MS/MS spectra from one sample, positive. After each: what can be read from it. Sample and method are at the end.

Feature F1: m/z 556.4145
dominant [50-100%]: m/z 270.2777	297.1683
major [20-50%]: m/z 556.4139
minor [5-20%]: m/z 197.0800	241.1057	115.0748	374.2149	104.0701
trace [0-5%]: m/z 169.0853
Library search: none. No confident formula. Small ions: 115.0748 C6H11O2+, 104.0701 C4H10NO2+. It comes off at 21.7 min.

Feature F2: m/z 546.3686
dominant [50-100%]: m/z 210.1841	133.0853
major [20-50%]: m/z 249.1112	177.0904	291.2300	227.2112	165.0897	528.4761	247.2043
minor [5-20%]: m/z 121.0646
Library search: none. No confident formula. Small ions: 133.0853 C6H13O3+, 121.0646 C8H9O+. It comes off at 22.6 min.

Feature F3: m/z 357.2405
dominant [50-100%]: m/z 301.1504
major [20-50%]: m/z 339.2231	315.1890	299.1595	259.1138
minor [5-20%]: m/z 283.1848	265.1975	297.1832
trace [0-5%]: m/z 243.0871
Composition C23H33O3+; not identified further. A better scan would help confirm this. Much of the strong signal is not assigned to this ion. It comes off at 22.6 min.

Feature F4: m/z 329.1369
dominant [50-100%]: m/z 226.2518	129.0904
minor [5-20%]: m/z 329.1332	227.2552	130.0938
Tentative composition C19H21O5+. A better scan would help confirm this. It comes off at 22.6 min.

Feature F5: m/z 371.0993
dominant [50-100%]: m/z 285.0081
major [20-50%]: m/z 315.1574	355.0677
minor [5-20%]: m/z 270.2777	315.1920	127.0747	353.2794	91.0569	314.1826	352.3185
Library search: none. No confident formula. Small ions: 127.0747 C7H11O2+. It comes off at 22.7 min.

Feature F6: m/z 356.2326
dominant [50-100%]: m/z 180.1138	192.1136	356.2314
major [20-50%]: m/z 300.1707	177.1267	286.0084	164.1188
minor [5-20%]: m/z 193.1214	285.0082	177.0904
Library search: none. Tentative formulas, best first: C19H35NO3P+ 0.09. Precursor loses C4H8 to 300.1707. It comes off at 23.1 min.

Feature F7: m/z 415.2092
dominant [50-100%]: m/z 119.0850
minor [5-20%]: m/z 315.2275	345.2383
Tentative composition C24H31O6+. (p = 0.58). It comes off at 23.3 min.
Peak assignments: 119.0850 C9H11+
Structure candidates for C24H30O6 [M+H]+, most likely first: Dimethyldibenzylidene sorbitol, Cc1ccc(C2OC3COC(c4ccc(C)c(C)c4)OC3C(C(O)CO)O2)cc1C 17% | CCc1ccc(C2OC3COC(c4ccc(CC)cc4)OC3C(C(O)CO)O2)cc1 7% | none of these 76%

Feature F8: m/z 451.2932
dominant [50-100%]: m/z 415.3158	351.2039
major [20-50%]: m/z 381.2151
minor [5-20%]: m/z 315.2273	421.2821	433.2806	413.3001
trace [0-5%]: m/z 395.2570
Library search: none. No confident formula. Precursor loses CH2O to 421.2821, HCl to 415.3158. It comes off at 23.8 min.

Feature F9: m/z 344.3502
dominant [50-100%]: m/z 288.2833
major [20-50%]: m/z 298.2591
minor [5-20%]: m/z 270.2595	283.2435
Composition C21H46NO2+; not identified further. A better scan would help confirm this. Much of the strong signal is not assigned to this ion. It comes off at 23.9 min.

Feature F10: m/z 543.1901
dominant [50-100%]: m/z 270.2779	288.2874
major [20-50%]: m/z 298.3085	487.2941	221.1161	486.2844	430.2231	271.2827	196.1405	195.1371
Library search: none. No confident formula. It comes off at 24.0 min.

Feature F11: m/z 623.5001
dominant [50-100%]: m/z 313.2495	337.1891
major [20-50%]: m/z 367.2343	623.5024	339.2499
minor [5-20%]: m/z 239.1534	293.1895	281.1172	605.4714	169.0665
Composition C41H67O4+; not identified further. A better scan would help confirm this. It comes off at 24.0 min.

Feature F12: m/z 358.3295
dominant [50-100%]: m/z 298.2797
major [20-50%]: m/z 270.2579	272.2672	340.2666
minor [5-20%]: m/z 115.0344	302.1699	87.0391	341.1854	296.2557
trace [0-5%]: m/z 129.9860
Composition C21H44NO3+; not identified further. A better scan would help confirm this. Much of the strong signal is not assigned to this ion. It comes off at 24.0 min.

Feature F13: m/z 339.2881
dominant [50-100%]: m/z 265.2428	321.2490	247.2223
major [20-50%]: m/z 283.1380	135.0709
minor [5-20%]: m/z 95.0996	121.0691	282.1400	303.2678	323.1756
Composition C21H39O3+; not identified further. A better scan would help confirm this. Much of the strong signal is not assigned to this ion. It comes off at 24.2 min.

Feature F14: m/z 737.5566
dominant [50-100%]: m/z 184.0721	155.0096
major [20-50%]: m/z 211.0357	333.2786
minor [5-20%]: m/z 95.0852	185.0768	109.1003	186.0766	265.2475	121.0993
Probably SM 37:5;O2, C42H77N2O6P, as [M+H]+. (p = 0.72). It comes off at 24.2 min.
Peak assignments: 95.0852 C7H11+ | 109.1003 C8H13+ | 155.0096 C3H8O5P+ | 184.0721 C5H15NO4P+ | 211.0357 C6H12O6P+ | 333.2786 C22H37O2+

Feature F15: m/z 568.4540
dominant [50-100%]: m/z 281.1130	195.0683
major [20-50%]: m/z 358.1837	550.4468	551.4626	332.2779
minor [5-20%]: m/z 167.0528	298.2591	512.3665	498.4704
Tentative composition C33H62NO6+. A better scan would help confirm this. It comes off at 24.2 min.

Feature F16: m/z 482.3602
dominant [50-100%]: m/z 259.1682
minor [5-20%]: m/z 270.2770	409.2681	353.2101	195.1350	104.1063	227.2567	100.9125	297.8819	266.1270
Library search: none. Tentative formulas, best first: C31H48NO3+ 0.28. Small ions: 104.1063 C5H14NO+. It comes off at 24.2 min.

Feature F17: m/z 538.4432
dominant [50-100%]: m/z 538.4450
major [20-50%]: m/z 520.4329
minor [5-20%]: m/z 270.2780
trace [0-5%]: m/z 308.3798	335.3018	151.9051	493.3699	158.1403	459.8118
Tentative composition C32H60NO5+. (p = 0.71). It comes off at 25.7 min.
Peak assignments: 270.2780 C17H36NO+ | 520.4329 C32H58NO4+ loss of H2O | 538.4450 precursor

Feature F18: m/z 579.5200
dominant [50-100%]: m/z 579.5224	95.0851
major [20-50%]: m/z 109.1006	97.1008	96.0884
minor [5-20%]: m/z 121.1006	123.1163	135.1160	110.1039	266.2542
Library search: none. No confident formula. Small ions: 135.1160 C10H15+, 123.1163 C9H15+, 121.1006 C9H13+, 109.1006 C8H13+, 97.1008 C7H13+, 95.0851 C7H11+. It comes off at 25.9 min.

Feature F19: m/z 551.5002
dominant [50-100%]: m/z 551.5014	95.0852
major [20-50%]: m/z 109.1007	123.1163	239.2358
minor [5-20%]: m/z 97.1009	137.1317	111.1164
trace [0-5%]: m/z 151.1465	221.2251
Composition C35H67O4+; not identified further. Class: Glycerolipids. (p = 1.00). It comes off at 26.0 min.
Peak assignments: 95.0852 C7H11+ | 97.1009 C7H13+ | 109.1007 C8H13+ | 111.1164 C8H15+ | 123.1163 C9H15+ | 137.1317 C10H17+ | 151.1465 C11H19+ | 221.2251 C16H29+ | 239.2358 C16H31O+ | 551.5014 precursor

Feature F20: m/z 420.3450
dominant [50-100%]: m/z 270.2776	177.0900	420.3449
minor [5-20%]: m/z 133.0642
Tentative composition C26H46NO3+. Class: Benzene and substituted derivatives. (p = 0.79). It comes off at 26.3 min.
Peak assignments: 133.0642 C9H9O+ | 177.0900 C11H13O2+ | 270.2776 C17H36NO+ | 420.3449 precursor

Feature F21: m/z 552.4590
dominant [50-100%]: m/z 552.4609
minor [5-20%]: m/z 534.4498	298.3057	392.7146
Tentative composition C33H62NO5+. It comes off at 27.1 min.

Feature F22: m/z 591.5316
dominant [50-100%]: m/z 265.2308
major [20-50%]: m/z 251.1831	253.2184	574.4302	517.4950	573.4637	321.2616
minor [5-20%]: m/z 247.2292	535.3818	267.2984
Composition C38H71O4+; not identified further. A better scan would help confirm this. It comes off at 27.2 min.

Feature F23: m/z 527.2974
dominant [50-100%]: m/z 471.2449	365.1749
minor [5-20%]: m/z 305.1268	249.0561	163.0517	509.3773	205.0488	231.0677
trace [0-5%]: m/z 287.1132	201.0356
Tentative composition C31H43O7+. A better scan would help confirm this. Much of the strong signal is not assigned to this ion. It comes off at 27.7 min.

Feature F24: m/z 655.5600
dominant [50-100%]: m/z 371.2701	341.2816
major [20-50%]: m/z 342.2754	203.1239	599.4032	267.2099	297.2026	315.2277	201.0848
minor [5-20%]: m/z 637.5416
Composition C43H75O4+; not identified further. A better scan would help confirm this. It comes off at 28.0 min.

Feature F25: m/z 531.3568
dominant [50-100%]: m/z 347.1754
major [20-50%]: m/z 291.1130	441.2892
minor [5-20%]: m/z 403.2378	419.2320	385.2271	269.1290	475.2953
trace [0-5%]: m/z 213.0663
C32H52O4P+; most likely C32H51O4P as [M+H]+. No structure assigned. Class: Benzene and substituted derivatives. (p = 0.74). It comes off at 28.5 min.
Peak assignments: 213.0663 C10H14O3P+ | 269.1290 C14H22O3P+ | 291.1130 C16H20O3P+ | 347.1754 C20H28O3P+ | 403.2378 C24H36O3P+ | 419.2320 C24H36O4P+ | 475.2953 C28H44O4P+ loss of C4H8
Structure candidates for C32H51O4P [M+H]+, most likely first: CC(C)(C)c1ccc(OP(OCCCCO)Oc2ccc(C(C)(C)C)cc2C(C)(C)C)c(C(C)(C)C)c1 (in silico) 15% | none of these 85%

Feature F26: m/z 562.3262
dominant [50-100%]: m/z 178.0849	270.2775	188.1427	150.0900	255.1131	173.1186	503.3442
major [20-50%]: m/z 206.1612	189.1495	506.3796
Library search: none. No confident formula. It comes off at 28.7 min.

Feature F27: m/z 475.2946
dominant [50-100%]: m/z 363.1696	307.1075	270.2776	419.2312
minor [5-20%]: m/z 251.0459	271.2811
C28H44O4P+; most likely C28H43O4P as [M+H]+. No structure assigned. (p = 0.87). It comes off at 29.2 min.
Peak assignments: 251.0459 C12H12O4P+ | 307.1075 C16H20O4P+ | 363.1696 C20H28O4P+ | 419.2312 C24H36O4P+ loss of C4H8
Structure candidates for C28H43O4P [M+H]+, most likely first: bis(2,4-ditert-butylphenyl) hydrogen phosphate, CC(C)(C)c1ccc(OP(=O)(O)Oc2ccc(C(C)(C)C)cc2C(C)(C)C)c(C(C)(C)C)c1 35% | bis(3,5-ditert-butyl-4-hydroxyphenyl)phosphinic acid, CC(C)(C)c1cc(P(=O)(O)c2cc(C(C)(C)C)c(O)c(C(C)(C)C)c2)cc(C(C)(C)C)c1O 6% | CC(C)(C)c1cc(-c2cc(C(C)(C)C)cc(C(C)(C)C)c2OP(O)O)c(O)c(C(C)(C)C)c1 5% | bis(3,5-ditert-butylphenyl) hydrogen phosphate, CC(C)(C)c1cc(OP(=O)(O)Oc2cc(C(C)(C)C)cc(C(C)(C)C)c2)cc(C(C)(C)C)c1 5% | CC(C)(C)c1cc(OPOc2cc(C(C)(C)C)c(O)c(C(C)(C)C)c2)cc(C(C)(C)C)c1O (in silico) 4% | none of these 45%

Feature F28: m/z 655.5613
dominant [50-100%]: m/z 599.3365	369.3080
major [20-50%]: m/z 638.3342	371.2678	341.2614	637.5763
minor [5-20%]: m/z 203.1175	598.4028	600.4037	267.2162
Composition C43H75O4+; not identified further. A better scan would help confirm this. Much of the strong signal is not assigned to this ion. It comes off at 29.2 min.

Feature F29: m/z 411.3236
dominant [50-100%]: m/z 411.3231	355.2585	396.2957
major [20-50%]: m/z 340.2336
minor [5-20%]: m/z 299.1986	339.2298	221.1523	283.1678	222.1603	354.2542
Tentative composition C28H43O2+. It comes off at 31.7 min.

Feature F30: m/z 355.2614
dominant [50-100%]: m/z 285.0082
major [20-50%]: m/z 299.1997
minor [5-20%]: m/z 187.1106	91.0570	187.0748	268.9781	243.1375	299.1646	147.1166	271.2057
Tentative composition C24H35O2+. A better scan would help confirm this. It comes off at 31.8 min.

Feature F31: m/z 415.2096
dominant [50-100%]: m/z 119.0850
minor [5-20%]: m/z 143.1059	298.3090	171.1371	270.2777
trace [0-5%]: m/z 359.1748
Tentative composition C24H31O6+. (p = 0.74). It comes off at 31.8 min.
Peak assignments: 119.0850 C9H11+ | 143.1059 C8H15O2+ | 171.1371 C10H19O2+
Structure candidates for C24H30O6 [M+H]+, most likely first: CCc1ccc(C2OC3COC(c4ccc(CC)cc4)OC3C(C(O)CO)O2)cc1 13% | Dimethyldibenzylidene sorbitol, Cc1ccc(C2OC3COC(c4ccc(C)c(C)c4)OC3C(C(O)CO)O2)cc1C 10% | none of these 77%

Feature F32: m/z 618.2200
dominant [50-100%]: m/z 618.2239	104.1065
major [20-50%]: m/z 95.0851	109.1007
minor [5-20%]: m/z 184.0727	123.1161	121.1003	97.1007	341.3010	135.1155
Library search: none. No confident formula. Small ions: 135.1155 C10H15+, 123.1161 C9H15+, 121.1003 C9H13+, 109.1007 C8H13+, 104.1065 C5H14NO+, 97.1007 C7H13+, 95.0851 C7H11+. It comes off at 32.7 min.

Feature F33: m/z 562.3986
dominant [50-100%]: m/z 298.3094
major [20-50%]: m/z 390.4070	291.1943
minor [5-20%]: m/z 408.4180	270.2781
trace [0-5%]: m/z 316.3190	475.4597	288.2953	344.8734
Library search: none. Tentative formulas, best first: C33H57NO4P+ 0.25. It comes off at 33.3 min.

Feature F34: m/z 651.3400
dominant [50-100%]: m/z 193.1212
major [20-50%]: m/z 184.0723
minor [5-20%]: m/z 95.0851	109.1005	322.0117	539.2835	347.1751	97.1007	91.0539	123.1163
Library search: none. Tentative formulas, best first: C40H47N2O6+ 0.08. Small ions: 123.1163 C9H15+, 109.1005 C8H13+, 97.1007 C7H13+, 95.0851 C7H11+, 91.0539 C7H7+. It comes off at 36.0 min.

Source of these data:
Organism or sample type: Homo sapiens
Instrument: LTQ Orbitrap Velos
Preparation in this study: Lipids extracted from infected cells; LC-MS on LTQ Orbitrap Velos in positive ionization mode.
Dose: MOI 5
Method: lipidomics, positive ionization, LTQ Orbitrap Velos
Time: 12 h post-infection
Material: cells
Treatment: icSARS-CoV infection
Strain: 2B4
Title: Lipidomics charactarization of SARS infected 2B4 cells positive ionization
Tags: proteomics
